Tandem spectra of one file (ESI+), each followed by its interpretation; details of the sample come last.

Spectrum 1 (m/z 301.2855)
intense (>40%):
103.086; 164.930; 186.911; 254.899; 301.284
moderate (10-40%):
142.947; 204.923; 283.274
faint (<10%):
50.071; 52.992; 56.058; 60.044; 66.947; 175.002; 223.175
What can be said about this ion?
Mass differences fit H2O to 283.274. No confident formula. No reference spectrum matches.

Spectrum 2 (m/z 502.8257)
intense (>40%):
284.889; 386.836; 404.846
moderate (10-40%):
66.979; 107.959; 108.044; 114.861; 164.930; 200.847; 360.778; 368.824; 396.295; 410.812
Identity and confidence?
Likely inorganic or metal-containing ion. (p = 0.80).

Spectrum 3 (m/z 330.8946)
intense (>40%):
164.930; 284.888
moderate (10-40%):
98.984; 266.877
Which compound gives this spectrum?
Likely inorganic or metal-containing ion. (p = 0.80).

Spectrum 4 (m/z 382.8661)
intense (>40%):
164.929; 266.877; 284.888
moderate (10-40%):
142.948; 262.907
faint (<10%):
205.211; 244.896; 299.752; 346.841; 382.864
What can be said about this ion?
Likely inorganic or metal-containing ion. (p = 0.80).

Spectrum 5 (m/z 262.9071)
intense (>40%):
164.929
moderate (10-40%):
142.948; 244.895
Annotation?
Likely inorganic or metal-containing ion. (p = 0.80).

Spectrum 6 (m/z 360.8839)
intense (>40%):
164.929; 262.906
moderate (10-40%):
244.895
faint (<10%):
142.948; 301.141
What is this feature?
Likely inorganic or metal-containing ion. (p = 0.80).

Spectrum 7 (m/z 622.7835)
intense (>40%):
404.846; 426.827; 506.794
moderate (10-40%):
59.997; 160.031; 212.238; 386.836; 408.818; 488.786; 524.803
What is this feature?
Likely inorganic or metal-containing ion. (p = 0.80).

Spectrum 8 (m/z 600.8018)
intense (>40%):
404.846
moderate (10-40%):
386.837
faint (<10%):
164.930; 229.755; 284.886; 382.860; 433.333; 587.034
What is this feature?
Likely inorganic or metal-containing ion. (p = 0.80).

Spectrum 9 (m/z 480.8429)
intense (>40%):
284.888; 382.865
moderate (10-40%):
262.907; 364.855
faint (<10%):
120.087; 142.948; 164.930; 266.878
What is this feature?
Likely inorganic or metal-containing ion. (p = 0.80).

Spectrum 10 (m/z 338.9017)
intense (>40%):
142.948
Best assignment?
Probably not a sample metabolite as such: salt cluster ion, C4H8O8PNa2K2+. (p = 0.78).

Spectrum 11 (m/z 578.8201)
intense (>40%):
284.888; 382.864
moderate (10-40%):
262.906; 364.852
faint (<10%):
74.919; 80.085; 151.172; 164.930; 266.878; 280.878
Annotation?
Likely inorganic or metal-containing ion. (p = 0.80).

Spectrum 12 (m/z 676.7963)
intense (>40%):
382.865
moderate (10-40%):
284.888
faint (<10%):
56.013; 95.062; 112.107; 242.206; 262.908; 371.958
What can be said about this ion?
Likely inorganic or metal-containing ion. (p = 0.80).

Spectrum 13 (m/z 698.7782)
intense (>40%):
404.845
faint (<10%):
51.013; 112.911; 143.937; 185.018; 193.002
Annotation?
Likely inorganic or metal-containing ion. (p = 0.65).

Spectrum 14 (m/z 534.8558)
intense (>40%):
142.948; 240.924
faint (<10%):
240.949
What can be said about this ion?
Probably not a sample metabolite as such: salt cluster ion, C4H4O12F6P2Na5+. (p = 0.50).

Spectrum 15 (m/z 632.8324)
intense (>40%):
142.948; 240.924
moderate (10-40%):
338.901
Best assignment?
Probably not a sample metabolite as such: salt cluster ion, C4H11O20P3Na7+. (p = 0.56).

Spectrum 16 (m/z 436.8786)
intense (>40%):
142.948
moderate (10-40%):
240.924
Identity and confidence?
Probably not a sample metabolite as such: salt cluster ion, C4H11O12P2Na2K2+. (p = 0.78).

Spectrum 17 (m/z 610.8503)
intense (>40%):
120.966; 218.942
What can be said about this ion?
Likely inorganic or metal-containing ion. (p = 0.65).

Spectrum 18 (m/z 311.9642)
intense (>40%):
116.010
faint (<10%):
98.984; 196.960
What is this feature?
Tentative formulas, best first: C5H9NNaO9P2+, score 0.33. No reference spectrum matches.

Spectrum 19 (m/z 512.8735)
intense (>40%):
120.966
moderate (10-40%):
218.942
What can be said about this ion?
Likely inorganic or metal-containing ion. (p = 0.65).

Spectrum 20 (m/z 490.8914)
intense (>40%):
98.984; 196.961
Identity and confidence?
Probably not a sample metabolite as such: salt cluster ion, C8H6O8F6Na3K2+. (p = 0.53).

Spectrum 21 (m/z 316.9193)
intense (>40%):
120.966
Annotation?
Likely inorganic or metal-containing ion. (p = 0.65).

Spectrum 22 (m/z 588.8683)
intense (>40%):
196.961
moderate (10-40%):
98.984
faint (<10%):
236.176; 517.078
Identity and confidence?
Likely inorganic or metal-containing ion. (p = 0.65).

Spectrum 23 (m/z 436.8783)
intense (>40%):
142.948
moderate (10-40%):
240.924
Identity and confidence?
Likely inorganic or metal-containing ion. (p = 0.65).

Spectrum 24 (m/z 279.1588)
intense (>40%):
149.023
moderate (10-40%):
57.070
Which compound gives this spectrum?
Tentatively Dibutyl phthalate, CCCCOC(=O)c1ccccc1C(=O)OCCCC or a related isomer (C16H22O4, [M+H]+). Class: Benzene and substituted derivatives. (p = 0.55).
Fragment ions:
  149.023: C8H5O3+
  57.070: C4H9+
Possible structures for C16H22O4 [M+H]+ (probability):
  0.55 Dibutyl phthalate, CCCCOC(=O)c1ccccc1C(=O)OCCCC
  0.11 Diisobutyl phthalate, CC(C)COC(=O)c1ccccc1C(=O)OCC(C)C
  0.34 other

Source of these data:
Organism or sample type: Homo sapiens
Instrument: Thermo Q Exactive Orbitrap
Sample metadata: material: prostate cancer cells; extract: butanol-methanol 1:1; strain: CWR22res; genotype: empty vector control; chromatography: Reversed phase; Acquity CSH C18 (100 x 2.1mm, 1.7um); condition: CWR22res_EV
Project: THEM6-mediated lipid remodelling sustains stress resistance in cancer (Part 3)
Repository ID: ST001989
